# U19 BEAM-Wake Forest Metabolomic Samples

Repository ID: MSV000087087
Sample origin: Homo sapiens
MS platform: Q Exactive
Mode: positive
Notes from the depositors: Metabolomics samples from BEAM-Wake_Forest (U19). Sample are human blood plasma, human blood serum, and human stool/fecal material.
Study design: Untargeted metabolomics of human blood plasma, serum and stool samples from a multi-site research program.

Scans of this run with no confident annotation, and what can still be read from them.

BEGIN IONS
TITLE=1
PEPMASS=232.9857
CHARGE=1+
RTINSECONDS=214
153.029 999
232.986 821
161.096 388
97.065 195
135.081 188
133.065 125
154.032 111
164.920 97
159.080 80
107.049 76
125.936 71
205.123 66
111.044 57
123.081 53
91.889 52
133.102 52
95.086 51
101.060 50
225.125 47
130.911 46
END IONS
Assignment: Losses from the precursor: SO3 to 153.029. No formula scored well. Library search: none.

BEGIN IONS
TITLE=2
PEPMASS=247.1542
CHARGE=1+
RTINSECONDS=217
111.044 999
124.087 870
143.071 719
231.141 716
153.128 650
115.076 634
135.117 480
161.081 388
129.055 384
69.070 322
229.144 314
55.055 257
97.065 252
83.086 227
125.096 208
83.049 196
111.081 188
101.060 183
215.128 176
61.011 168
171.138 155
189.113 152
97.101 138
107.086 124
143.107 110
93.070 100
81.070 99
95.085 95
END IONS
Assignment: Ion C12H23O5+, likely [M+H]+ of C12H22O5; structure open. Confidence 0.86.
Structure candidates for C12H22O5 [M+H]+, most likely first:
14% 9-(3-hydroxypropoxy)-9-oxononanoic acid, O=C(O)CCCCCCCC(=O)OCCCO
86% none of these
Peaks:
55.055 = C4H7+
69.070 = C5H9+
81.070 = C6H9+
83.049 = C5H7O+
83.086 = C6H11+
93.070 = C7H9+
95.085 = C7H11+
97.065 = C6H9O+
97.101 = C7H13+
101.060 = C5H9O2+
107.086 = C8H11+
111.044 = C6H7O2+
111.081 = C7H11O+
115.076 = C6H11O2+
125.096 = C8H13O+
129.055 = C6H9O3+
135.117 = C10H15+
143.071 = C7H11O3+
143.107 = C8H15O2+
153.128 = C10H17O+ (C2H6O4 lost)
161.081 = C7H13O4+ (C5H10O lost)
171.138 = C10H19O2+ (C2H4O3 lost)
189.113 = C9H17O4+ (C3H6O lost)
215.128 = C11H19O4+ (CH4O lost)
229.144 = C12H21O4+ (H2O lost)

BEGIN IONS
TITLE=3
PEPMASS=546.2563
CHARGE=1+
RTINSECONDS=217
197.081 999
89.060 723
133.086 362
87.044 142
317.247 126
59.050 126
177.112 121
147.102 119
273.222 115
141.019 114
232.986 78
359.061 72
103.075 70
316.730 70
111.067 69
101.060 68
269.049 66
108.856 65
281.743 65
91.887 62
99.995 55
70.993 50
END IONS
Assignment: By mass alone: 147.102 C7H15O3+, 141.019 C6H5O4+, 133.086 C6H13O3+, 111.067 C4H7N4+, 103.075 C5H11O2+, 101.060 C5H9O2+, 89.060 C4H9O2+, 87.044 C4H7O2+, 59.050 C3H7O+. Formula candidates: C26H36N5O8+ (76% of fragment height). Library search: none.

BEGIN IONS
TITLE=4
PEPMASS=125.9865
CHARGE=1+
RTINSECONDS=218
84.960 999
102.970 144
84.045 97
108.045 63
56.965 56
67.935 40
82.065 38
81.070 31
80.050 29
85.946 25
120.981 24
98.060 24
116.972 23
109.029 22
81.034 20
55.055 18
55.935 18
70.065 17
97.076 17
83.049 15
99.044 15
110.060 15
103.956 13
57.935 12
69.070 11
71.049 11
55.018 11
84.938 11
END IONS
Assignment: Probably not a sample metabolite as such: calcium adduct ion, CaC3H4NO2+. Confidence 0.65.

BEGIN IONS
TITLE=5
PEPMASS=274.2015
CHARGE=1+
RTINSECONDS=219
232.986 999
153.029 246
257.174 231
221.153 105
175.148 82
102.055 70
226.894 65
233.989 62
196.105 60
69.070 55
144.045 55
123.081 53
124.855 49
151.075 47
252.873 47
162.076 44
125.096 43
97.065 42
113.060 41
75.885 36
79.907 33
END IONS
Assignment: Ion formula probably C14H28NO4+. A better scan would help confirm this. Much of the strong signal is not assigned to this ion.

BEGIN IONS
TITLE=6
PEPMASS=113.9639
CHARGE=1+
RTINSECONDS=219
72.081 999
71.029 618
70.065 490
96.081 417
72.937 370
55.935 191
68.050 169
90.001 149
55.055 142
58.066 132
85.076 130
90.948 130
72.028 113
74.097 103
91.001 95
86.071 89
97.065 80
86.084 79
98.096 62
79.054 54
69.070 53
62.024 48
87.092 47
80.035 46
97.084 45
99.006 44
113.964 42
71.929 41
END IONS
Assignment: No formula scored well. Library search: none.

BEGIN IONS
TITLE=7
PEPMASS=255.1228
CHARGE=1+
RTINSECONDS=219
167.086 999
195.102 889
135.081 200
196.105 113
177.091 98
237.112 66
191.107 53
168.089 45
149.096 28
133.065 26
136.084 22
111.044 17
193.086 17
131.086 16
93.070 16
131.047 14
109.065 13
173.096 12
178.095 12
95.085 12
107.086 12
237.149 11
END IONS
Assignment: Composition C13H19O5+; not identified further.

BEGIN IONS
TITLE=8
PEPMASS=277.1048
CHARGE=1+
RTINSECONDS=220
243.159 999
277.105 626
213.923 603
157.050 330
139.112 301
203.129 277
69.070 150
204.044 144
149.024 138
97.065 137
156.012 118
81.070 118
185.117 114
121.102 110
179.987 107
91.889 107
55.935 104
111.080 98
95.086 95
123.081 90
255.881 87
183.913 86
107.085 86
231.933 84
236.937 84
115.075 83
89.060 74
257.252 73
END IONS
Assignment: Composition C13H18NaO5+; not identified further. This ion alone may not settle the call. Much of the strong signal is not assigned to this ion.

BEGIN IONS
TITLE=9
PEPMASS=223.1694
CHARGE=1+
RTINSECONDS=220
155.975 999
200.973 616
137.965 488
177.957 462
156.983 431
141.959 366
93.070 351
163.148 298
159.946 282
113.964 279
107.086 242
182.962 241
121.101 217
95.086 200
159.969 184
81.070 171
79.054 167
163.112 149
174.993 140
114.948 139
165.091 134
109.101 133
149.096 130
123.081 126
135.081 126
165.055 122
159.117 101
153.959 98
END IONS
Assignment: Composition C14H23O2+; not identified further. Much of the strong signal is not assigned to this ion.

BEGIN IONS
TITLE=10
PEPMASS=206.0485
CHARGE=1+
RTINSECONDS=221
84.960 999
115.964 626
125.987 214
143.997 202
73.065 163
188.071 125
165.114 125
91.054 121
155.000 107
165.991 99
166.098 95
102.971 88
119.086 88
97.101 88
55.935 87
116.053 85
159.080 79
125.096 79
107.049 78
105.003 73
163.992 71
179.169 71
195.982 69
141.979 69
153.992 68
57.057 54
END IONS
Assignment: By mass alone: 159.080 C11H11O+, 91.054 C7H7+, 73.065 C4H9O+. No formula scored well. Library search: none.

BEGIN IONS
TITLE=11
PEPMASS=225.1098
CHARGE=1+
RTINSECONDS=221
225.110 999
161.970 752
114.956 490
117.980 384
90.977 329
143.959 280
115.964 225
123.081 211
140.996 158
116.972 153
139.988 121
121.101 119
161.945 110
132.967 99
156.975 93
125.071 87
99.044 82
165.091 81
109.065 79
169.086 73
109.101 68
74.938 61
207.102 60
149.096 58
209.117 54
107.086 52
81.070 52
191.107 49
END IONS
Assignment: Composition C10H18NaO4+; not identified further. This ion alone may not settle the call. Much of the strong signal is not assigned to this ion.

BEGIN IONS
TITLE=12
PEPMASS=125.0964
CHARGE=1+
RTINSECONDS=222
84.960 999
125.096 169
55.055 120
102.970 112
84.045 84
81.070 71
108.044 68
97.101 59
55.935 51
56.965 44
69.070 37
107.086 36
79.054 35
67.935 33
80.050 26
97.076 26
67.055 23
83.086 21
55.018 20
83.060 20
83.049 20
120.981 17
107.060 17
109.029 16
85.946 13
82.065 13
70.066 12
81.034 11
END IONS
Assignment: Ion formula probably C8H13O+. A better scan would help confirm this. Much of the strong signal is not assigned to this ion.

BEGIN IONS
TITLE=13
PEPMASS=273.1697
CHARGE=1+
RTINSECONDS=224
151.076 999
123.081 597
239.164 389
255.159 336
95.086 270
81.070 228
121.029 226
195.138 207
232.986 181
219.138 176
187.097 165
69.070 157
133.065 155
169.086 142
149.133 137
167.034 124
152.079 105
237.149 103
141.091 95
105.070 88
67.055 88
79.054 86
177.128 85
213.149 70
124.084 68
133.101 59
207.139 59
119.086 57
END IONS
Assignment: Ion C14H25O5+, likely [M+H]+ of C14H24O5; structure open. Confidence 0.73.
Peaks:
67.055 = C5H7+
69.070 = C5H9+
79.054 = C6H7+
81.070 = C6H9+
95.086 = C7H11+
105.070 = C8H9+
119.086 = C9H11+
121.029 = C7H5O2+
123.081 = C8H11O+
133.065 = C9H9O+
133.101 = C10H13+
141.091 = C8H13O2+
149.133 = C11H17+
169.086 = C9H13O3+
177.128 = C12H17O+ (C2H8O4 lost)
187.097 = C9H15O4+ (C5H10O lost)
195.138 = C12H19O2+ (C2H6O3 lost)
207.139 = C13H19O2+ (CH6O3 lost)
213.149 = C12H21O3+ (C2H4O2 lost)
219.138 = C14H19O2+ (3 H2O lost)
237.149 = C14H21O3+ (2 H2O lost)
255.159 = C14H23O4+ (H2O lost)

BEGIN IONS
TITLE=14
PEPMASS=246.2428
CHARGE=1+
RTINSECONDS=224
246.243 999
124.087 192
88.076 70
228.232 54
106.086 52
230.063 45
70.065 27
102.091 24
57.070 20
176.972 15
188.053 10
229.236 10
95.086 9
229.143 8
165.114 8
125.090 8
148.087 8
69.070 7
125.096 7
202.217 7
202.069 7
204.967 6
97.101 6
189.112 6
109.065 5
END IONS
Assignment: Composition C14H32NO2+; not identified further. Confidence 1.00.
Peaks:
57.070 = C4H9+
95.086 = C7H11+
228.232 = C14H30NO+ (H2O lost)
246.243 = precursor

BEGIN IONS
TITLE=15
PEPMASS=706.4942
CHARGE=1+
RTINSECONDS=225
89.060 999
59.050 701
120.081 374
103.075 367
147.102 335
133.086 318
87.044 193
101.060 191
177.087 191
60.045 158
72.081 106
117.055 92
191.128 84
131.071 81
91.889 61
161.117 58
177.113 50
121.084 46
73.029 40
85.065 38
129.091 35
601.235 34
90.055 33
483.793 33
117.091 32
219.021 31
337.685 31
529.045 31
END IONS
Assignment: Ion formula probably C33H72NO14+. Confidence 0.53.
Peaks:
59.050 = C3H7O+
73.029 = C3H5O2+
87.044 = C4H7O2+
89.060 = C4H9O2+
101.060 = C5H9O2+
103.075 = C5H11O2+
117.055 = C5H9O3+
131.071 = C6H11O3+
133.086 = C6H13O3+
147.102 = C7H15O3+
161.117 = C8H17O3+
177.113 = C8H17O4+
191.128 = C9H19O4+
